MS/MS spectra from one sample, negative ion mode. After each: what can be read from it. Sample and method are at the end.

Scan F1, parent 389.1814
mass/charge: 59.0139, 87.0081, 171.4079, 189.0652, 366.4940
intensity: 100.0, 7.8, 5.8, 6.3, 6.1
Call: The ion is C18H29O9-. The spectrum may be mixed. RT = 522 s Collision energy 30.

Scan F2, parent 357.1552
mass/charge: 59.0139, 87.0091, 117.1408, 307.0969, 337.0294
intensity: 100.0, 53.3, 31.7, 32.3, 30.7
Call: Tentative composition C17H25O8-. The spectrum may be mixed. RT = 525 s Collision energy 30.

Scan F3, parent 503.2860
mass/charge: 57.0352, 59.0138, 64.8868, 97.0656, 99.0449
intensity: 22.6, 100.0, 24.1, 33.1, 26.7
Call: Tentative composition C25H43O10-. This ion alone may not settle the call. The spectrum may be mixed. RT = 525 s Collision energy 30.

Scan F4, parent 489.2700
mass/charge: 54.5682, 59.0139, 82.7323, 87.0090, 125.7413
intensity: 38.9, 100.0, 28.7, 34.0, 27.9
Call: Tentative composition C24H41O10-. This scan alone may not settle the call. The spectrum may be mixed. RT = 523 s Collision energy 30.

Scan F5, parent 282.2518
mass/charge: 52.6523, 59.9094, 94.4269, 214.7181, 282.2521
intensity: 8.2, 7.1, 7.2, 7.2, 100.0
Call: Tentative composition C18H33O2-. What was isolated is the M+1 isotope of that ion. RT = 521 s Collision energy 30.

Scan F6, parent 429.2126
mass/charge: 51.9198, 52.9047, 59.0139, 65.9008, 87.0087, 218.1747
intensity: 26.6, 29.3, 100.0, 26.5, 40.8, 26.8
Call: Tentative composition C21H33O9-. This scan alone may not settle the call. The spectrum may be mixed. RT = 523 s Collision energy 30.

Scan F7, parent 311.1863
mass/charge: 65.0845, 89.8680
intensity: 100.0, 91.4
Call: The ion is C17H27O5-. This scan alone may not settle the call. The spectrum may be mixed. RT = 523 s Collision energy 30.

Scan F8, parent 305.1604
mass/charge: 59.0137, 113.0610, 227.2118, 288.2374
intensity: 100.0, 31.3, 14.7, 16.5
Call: Tentative composition C14H25O7-. RT = 522 s Collision energy 30.

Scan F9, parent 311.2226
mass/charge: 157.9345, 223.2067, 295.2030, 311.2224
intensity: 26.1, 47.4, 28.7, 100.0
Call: The ion is C18H31O4-. This scan alone may not settle the call. The spectrum may be mixed. RT = 525 s Collision energy 30.

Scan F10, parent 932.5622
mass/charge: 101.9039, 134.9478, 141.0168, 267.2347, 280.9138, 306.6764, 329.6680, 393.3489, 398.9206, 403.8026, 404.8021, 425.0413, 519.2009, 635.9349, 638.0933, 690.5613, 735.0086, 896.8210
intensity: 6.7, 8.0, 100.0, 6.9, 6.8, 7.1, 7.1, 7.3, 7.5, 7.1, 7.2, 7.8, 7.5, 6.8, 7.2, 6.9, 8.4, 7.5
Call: Tentative composition C49H84NNaO12P-. This ion alone may not settle the call. RT = 523 s Collision energy 30.

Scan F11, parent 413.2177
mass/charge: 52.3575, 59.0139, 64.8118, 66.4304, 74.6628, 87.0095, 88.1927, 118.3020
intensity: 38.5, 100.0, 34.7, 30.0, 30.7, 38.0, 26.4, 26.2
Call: Tentative composition C21H33O8-. Some main peaks are unassigned, so the spectrum may be mixed. The spectrum may be mixed. RT = 522 s Collision energy 30.

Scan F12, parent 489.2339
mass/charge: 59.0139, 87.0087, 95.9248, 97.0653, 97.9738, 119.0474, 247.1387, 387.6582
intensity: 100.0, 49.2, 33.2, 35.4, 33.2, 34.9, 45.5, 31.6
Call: Tentative composition C23H37O11-. This scan alone may not settle the call. The spectrum may be mixed. RT = 522 s Collision energy 30.

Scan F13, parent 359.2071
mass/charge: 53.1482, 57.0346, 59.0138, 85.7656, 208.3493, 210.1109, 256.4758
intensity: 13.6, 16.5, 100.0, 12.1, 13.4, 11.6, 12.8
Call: The ion is C18H31O7-. This scan alone may not settle the call. The spectrum may be mixed. RT = 525 s Collision energy 30.

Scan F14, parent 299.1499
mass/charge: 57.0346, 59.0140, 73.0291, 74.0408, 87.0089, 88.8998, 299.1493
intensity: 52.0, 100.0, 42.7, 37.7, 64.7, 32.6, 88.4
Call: Tentative composition C15H23O6-. The spectrum may be mixed. RT = 521 s Collision energy 30.

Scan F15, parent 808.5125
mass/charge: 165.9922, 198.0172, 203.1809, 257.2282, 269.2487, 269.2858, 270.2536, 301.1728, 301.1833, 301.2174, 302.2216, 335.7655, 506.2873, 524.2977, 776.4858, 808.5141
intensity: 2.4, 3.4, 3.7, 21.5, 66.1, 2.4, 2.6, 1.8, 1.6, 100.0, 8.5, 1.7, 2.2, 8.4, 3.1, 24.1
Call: Likely the lipid PE 38:6 (C43H74NO8P, [M+HCOO]-). RT = 521 s Collision energy 30.

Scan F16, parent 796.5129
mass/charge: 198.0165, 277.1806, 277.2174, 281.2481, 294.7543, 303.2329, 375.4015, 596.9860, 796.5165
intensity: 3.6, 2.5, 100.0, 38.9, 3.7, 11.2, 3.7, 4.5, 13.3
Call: Tentative composition C43H75NO10P-. RT = 521 s Collision energy 30.

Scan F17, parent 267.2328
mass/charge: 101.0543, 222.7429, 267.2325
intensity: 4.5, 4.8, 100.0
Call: The ion is C17H31O2-. This scan alone may not settle the call. RT = 521 s Collision energy 30.

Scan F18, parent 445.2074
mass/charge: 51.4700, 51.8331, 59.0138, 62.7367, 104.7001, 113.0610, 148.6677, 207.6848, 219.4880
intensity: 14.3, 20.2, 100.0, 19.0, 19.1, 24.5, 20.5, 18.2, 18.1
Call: Tentative composition C21H33O10-. Some main peaks are unassigned, so the spectrum may be mixed. The spectrum may be mixed. RT = 525 s Collision energy 30.

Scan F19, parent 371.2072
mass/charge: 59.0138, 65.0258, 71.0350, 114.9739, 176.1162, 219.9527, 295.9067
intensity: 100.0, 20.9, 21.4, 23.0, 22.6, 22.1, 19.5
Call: The ion is C19H31O7-. This scan alone may not settle the call. The spectrum may be mixed. RT = 523 s Collision energy 30.

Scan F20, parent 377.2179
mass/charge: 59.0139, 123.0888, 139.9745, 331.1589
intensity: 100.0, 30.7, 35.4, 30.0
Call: Tentative composition C18H33O8-. This scan alone may not settle the call. The spectrum may be mixed. RT = 523 s Collision energy 30.

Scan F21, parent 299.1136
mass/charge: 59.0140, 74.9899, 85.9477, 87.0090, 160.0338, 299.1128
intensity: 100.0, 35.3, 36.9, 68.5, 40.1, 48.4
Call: Tentative composition C14H19O7-. This scan alone may not settle the call. The spectrum may be mixed. RT = 524 s Collision energy 30.

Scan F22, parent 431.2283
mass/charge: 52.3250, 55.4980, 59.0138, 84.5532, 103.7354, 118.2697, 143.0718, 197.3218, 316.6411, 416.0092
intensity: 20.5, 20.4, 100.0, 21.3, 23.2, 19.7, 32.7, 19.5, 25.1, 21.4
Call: Tentative composition C21H35O9-. Some main peaks are unassigned, so the spectrum may be mixed. RT = 526 s Collision energy 30.

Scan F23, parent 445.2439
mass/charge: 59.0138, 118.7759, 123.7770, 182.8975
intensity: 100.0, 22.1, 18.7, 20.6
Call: Tentative composition C22H37O9-. This scan alone may not settle the call. The spectrum may be mixed. RT = 522 s Collision energy 30.

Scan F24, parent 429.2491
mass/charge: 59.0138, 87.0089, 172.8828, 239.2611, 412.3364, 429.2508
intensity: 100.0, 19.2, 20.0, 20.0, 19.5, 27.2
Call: Tentative composition C22H37O8-. This scan alone may not settle the call. The spectrum may be mixed. RT = 525 s Collision energy 30.

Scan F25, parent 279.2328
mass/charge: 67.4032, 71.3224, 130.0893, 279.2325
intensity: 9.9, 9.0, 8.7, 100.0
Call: The ion is C18H31O2-. May be an in-source fragment. RT = 526 s Collision energy 30.

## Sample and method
Sample origin: Caenorhabditis elegans
Mass spectrometer: Thermo Orbitrap ID-X Tribrid
Method: negative mode lipidomics, C18
Time: day 1 adult
Material: whole worms (day 1 adults)
Medium: NGM plates with OP50, 51 mM NaCl
Genotype: wild type
Sample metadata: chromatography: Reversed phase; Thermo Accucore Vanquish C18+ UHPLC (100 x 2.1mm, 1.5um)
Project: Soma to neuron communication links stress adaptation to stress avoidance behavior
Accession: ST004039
